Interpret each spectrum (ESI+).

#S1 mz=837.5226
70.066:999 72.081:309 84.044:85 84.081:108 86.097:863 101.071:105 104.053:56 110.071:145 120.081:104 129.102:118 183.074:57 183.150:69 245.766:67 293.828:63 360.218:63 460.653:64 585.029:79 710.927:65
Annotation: Small ions: 120.081 C8H10N+, 110.071 C5H8N3+, 101.071 C4H9N2O+, 86.097 C5H12N+, 84.081 C5H10N+, 84.044 C4H6NO+, 72.081 C4H10N+, 70.066 C4H8N+. Commonly read as 86.097 (leucine or isoleucine immonium), 70.066 (proline immonium), though other structures fit. Formula: undetermined. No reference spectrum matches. Observed at 4.0 min.

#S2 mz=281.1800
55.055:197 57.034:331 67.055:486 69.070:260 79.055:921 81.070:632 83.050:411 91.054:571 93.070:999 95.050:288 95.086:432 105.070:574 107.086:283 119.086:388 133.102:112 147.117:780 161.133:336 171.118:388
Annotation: Small ions: 161.133 C12H17+, 147.117 C11H15+, 133.102 C10H13+, 107.086 C8H11+, 105.070 C8H9+, 95.086 C7H11+, 93.070 C7H9+, 91.054 C7H7+, 81.070 C6H9+, 79.055 C6H7+, 69.070 C5H9+, 67.055 C5H7+, 57.034 C3H5O+, 55.055 C4H7+. Commonly read as 91.054 (benzyl or tropylium), though other structures fit. Formula: undetermined. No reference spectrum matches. Observed at 4.4 min.

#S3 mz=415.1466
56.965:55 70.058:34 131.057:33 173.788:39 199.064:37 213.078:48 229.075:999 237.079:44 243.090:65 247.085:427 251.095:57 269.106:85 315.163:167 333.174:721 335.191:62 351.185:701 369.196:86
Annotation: Tentative formulas, best first: C17H27N4O4S2+, score 0.11. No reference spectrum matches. Observed at 4.6 min.

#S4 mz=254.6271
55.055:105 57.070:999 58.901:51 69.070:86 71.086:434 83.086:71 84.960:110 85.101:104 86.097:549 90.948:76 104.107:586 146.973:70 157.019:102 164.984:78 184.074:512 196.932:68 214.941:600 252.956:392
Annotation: Formula: undetermined. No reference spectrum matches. Observed at 5.8 min.

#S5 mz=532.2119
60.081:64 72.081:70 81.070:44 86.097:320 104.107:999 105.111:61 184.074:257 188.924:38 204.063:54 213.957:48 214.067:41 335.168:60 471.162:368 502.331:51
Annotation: Small ions: 104.107 C5H14NO+, 86.097 C5H12N+, 72.081 C4H10N+, 60.081 C3H10N+. Commonly read as 104.107 (choline), though other structures fit. Formula: undetermined. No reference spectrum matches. Observed at 6.0 min.

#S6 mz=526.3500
86.097:182[C5H12N+] 104.107:999[C5H14NO+] 125.000:37 184.073:445[C5H15NO4P+] 526.352:40[precursor]
Annotation: Tentatively the lipid LPC 17:0;O (C25H52NO8P, [M+H]+). Confidence 0.88. Observed at 6.1 min.

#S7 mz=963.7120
86.097:117[C5H12N+] 104.107:999[C5H14NO+] 105.110:100 125.000:58[C2H6O4P+] 184.074:137[C5H15NO4P+] 480.344:51[C24H51NO6P+] 481.349:61 482.360:222[C24H53NO6P+] 483.364:119
Annotation: Ion formula probably C48H105N2O12P2+. Class: Glycerophospholipids. Confidence 0.89. Observed at 6.4 min.

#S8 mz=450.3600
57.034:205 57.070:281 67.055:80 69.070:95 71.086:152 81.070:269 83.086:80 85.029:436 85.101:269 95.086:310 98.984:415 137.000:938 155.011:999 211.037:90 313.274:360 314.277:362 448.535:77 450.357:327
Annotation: Small ions: 95.086 C7H11+, 85.101 C6H13+, 85.029 C4H5O2+, 83.086 C6H11+, 81.070 C6H9+, 71.086 C5H11+, 69.070 C5H9+, 67.055 C5H7+, 57.070 C4H9+, 57.034 C3H5O+. Formula: undetermined. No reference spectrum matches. Observed at 6.6 min.

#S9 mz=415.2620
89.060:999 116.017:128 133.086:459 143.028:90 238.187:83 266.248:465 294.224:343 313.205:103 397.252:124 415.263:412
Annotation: Losses from the precursor: H2O to 397.252. Small ions: 133.086 C6H13O3+, 89.060 C4H9O2+. Commonly read as 133.086 (polyethylene glycol unit), 89.060 (polyethylene glycol unit), though other structures fit. Formula: undetermined. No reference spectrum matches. Observed at 7.7 min.

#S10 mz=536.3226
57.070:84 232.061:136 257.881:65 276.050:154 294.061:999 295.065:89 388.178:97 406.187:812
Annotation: Small ions: 57.070 C4H9+. Tentative formulas, best first: C29H46NO8+, score 0.38. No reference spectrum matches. Observed at 8.0 min.

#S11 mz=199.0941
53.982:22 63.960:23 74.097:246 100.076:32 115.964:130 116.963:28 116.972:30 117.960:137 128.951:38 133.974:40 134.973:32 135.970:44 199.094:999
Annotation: Formula: undetermined. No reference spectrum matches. Observed at 8.0 min.

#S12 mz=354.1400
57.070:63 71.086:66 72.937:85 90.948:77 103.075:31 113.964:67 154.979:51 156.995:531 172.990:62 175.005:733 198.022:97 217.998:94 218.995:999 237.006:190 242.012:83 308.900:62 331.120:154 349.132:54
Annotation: Probably not a sample metabolite as such: iron adduct ion, FeC13H32NO4S+. Confidence 0.50. Observed at 9.0 min.

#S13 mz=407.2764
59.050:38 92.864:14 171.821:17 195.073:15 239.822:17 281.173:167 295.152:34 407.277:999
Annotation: Small ions: 59.050 C3H7O+. Tentative formulas, best first: C22H40NaO5+, score 0.09. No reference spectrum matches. Observed at 9.0 min.

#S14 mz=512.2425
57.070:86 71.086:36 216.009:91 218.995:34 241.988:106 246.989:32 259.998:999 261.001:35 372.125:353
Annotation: Small ions: 57.070 C4H9+. Tentative formulas, best first: C24H38N3O7S+, score 0.35. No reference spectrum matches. Observed at 9.0 min.

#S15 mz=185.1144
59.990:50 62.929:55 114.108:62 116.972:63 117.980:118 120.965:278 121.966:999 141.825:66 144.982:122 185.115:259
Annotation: Likely inorganic or metal-containing ion. Confidence 0.80. Observed at 10.0 min.

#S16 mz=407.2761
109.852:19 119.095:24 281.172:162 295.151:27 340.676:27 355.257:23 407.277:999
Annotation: Formula: undetermined. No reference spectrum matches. Observed at 10.5 min.

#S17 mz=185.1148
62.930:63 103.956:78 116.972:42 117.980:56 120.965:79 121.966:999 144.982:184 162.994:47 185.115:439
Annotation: Likely inorganic or metal-containing ion. Confidence 0.80. Observed at 11.7 min.

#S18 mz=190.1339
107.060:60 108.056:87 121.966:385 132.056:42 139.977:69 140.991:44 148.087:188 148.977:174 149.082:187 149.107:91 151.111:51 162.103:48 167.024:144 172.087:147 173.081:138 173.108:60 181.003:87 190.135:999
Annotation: Ion formula probably C11H16N3+. Observed at 11.8 min.

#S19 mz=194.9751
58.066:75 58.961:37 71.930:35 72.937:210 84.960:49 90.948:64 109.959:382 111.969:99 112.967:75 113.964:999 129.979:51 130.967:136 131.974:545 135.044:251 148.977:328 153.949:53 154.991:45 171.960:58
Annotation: Likely inorganic or metal-containing ion. Confidence 0.80. Observed at 11.9 min.

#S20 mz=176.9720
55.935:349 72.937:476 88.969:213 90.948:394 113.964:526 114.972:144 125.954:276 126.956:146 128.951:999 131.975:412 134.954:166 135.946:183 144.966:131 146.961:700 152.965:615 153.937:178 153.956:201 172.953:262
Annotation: Likely inorganic or metal-containing ion. Confidence 0.80. Observed at 12.0 min.

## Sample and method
Species: Mus musculus
Mass spectrometer: Q Exactive
Sample: method: reverse phase C18, positive ESI, Q Exactive; material: stomach; extract: methanol-water (1:1)
Title: ABX 3D Mouse Plates 1-16
